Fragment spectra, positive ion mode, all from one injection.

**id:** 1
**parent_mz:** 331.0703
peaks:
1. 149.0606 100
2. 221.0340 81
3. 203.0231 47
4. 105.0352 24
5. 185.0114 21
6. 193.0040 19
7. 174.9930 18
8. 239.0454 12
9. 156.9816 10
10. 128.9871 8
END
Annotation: Probably not a sample metabolite as such: calcium adduct ion, CaC12H19O8+. Estimated probability 0.59. Observed at 90 s.

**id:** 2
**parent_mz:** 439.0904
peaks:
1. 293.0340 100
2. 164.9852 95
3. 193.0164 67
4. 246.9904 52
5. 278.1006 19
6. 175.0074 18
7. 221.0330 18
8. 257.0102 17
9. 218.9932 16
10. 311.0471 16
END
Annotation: Formula candidates: C15H20N4NaO8S+ (100% of fragment height). Observed at 98 s.

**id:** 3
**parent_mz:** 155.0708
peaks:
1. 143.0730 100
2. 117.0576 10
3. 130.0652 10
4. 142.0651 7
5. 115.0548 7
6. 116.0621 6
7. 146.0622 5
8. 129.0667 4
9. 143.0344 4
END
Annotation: Unassigned. Observed at 116 s.

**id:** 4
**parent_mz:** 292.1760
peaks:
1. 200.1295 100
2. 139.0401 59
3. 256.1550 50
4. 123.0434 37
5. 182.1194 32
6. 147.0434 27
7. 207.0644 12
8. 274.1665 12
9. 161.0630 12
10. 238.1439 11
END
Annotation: Best ion formula, uncertain: C13H26NO6+. A better scan would help confirm this. Estimated probability 0.76. Observed at 178 s.
Fragment ions: 274.1665 = C13H24NO5+ loss of H2O; 256.1550 = C13H22NO4+ loss of 2 H2O; 238.1439 = C13H20NO3+ loss of 3 H2O; 200.1295 = C10H18NO3+ loss of C3H8O3; 139.0401 = C7H7O3+

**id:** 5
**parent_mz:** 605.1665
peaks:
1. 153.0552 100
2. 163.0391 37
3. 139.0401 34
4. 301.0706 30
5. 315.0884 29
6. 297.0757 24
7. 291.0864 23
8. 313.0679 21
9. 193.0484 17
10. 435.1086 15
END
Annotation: Likely formula C32H28O12 ([M+H]+, ion C32H29O12+). Likely class: Flavonoids. Estimated probability 0.88. Observed at 185 s.
Fragment ions: 435.1086 = C24H19O8+; 315.0884 = C17H15O6+; 301.0706 = C16H13O6+; 297.0757 = C17H13O5+; 291.0864 = C15H15O6+; 163.0391 = C9H7O3+; 153.0552 = C8H9O3+; 139.0401 = C7H7O3+

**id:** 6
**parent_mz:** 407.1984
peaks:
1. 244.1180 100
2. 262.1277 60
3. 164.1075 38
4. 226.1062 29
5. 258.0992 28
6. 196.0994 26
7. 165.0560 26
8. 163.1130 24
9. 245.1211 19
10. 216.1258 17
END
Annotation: Low-mass fragments fit 164.1075 C10H14NO+, 163.1130 C11H15O+. Observed at 188 s.

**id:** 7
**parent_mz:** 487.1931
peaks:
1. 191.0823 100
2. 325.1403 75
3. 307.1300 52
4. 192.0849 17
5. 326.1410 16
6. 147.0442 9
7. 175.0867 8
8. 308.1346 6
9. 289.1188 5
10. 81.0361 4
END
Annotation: Likely formula C21H30N2O11 ([M+H]+, ion C21H31N2O11+). Estimated probability 0.85. Observed at 192 s.
Fragment ions: 325.1403 = C15H21N2O6+; 307.1300 = C15H19N2O5+; 289.1188 = C15H17N2O4+; 191.0823 = C10H11N2O2+; 175.0867 = C10H11N2O+; 147.0442 = C9H7O2+

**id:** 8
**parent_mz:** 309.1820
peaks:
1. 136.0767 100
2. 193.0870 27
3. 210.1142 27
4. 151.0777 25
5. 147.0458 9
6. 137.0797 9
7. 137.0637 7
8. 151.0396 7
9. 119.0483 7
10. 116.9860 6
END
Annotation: Low-mass fragments fit 136.0767 C8H10NO+. Often a marker: 136.0767 (tyrosine immonium); isomers are possible. Formula candidates: C16H25N2O4+ (47% of fragment height). Observed at 215 s.

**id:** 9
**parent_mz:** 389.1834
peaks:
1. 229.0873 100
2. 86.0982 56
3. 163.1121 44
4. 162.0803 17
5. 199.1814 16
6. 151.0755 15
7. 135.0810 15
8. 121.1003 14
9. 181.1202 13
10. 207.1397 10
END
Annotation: Low-mass fragments fit 135.0810 C9H11O+. Observed at 220 s.

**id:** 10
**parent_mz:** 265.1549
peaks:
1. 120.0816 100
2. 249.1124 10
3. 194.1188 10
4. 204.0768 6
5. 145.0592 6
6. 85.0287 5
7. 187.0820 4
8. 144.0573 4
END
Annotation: Formula candidates: C14H21N2O3+ (63% of fragment height). The first would be C14H20N2O3 as [M+H]+. Assuming C14H21N2O3+: fragment formulas: 194.1188 C11H16NO2+, 120.0816 C8H10N+, 85.0287 C4H5O2+. Observed at 225 s.

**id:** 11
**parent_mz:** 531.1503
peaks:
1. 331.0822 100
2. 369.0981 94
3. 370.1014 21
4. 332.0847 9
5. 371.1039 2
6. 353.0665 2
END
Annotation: Best ion formula, uncertain: C26H27O12+. Likely class: Flavonoids. Estimated probability 0.69. Observed at 227 s.
Fragment ions: 369.0981 = C20H17O7+; 331.0822 = C17H15O7+

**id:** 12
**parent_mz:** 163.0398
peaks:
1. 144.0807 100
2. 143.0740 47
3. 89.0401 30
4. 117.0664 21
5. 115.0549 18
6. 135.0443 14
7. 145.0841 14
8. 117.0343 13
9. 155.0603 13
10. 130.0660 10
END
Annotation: Best ion formula, uncertain: C9H7O3+. Some main peaks are unassigned, so the spectrum may be mixed. Observed at 232 s.

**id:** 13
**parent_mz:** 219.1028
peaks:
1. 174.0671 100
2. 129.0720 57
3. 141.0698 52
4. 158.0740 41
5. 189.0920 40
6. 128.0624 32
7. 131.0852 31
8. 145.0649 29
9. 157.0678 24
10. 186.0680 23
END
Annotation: Ion formula C13H15O3+; adduct and structure open. Estimated probability 1.00. Observed at 234 s.
Fragment ions: 189.0920 = C12H13O2+ loss of CH2O; 186.0680 = C12H10O2+•; 158.0740 = C11H10O+•; 145.0649 = C10H9O+ loss of C3H6O2; 141.0698 = C11H9+ loss of C2H6O3; 131.0852 = C10H11+ loss of C3H4O3; 128.0624 = C10H8+•

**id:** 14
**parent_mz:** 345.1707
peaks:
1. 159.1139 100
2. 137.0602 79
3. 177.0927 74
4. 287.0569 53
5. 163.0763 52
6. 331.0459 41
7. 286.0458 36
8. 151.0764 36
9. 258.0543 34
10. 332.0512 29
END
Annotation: Low-mass fragments fit 159.1139 C7H15N2O2+, 151.0764 C9H11O2+. Observed at 242 s.

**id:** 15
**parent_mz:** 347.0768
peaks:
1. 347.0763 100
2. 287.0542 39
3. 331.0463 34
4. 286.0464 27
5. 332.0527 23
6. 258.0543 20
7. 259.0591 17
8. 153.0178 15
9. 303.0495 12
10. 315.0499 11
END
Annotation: Ion formula C17H15O8+; adduct and structure open. A better scan would help confirm this. Observed at 300 s.

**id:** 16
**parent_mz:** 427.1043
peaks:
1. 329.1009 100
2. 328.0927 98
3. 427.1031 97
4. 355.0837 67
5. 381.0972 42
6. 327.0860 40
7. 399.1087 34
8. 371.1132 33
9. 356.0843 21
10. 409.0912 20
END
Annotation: Mass differences fit CO to 399.1087. Observed at 301 s.

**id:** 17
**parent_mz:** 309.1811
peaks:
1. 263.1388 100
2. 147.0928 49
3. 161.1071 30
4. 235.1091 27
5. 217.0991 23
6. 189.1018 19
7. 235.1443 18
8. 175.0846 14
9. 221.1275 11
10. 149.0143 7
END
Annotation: Mass differences fit C2H6O to 263.1388. Low-mass fragments fit 147.0928 C9H11N2+. Observed at 358 s.

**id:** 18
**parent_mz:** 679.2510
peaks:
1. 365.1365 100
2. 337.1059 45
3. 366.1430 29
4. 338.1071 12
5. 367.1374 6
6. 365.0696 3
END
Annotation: Formula candidates: C35H39N2O12+ (100% of fragment height). Observed at 540 s.

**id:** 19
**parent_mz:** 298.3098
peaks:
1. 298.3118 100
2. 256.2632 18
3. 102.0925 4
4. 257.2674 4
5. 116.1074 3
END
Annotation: Best ion formula, uncertain: C19H40NO+. A better scan would help confirm this. Observed at 555 s.

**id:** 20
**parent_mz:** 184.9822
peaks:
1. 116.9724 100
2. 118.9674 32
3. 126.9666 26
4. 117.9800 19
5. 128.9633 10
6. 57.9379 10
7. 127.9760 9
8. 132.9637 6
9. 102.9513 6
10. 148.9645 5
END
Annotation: Reads as inorganic or metal-containing ion. Estimated probability 0.80. Observed at 754 s.

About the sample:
Source given for the study: food fermentation metagenome
MS platform: maXis
Preparation in this study: Ethanol extraction of fermented liquids; C18 reversed-phase UHPLC, Bruker maXis Impact, positive polarity LC-MS/MS.
Sample metadata: method: C18 RP-UHPLC, positive mode, maXis Impact; extract: ethanol
Data set: GFOP - Food - Plate3 fermentedLQ
